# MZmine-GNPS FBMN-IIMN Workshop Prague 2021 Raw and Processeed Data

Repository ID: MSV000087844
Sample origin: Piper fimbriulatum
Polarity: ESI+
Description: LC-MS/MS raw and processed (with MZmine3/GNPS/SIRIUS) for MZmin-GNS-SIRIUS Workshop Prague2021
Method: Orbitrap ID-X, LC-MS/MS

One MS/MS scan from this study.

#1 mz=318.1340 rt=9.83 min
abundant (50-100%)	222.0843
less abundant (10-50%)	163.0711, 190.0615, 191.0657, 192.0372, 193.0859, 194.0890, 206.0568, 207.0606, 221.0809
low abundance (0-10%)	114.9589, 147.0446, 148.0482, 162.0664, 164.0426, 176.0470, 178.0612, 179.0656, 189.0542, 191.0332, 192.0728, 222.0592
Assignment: Ion formula C17H20NO5+; adduct and structure open. Some main peaks are unassigned, so the spectrum may be mixed.
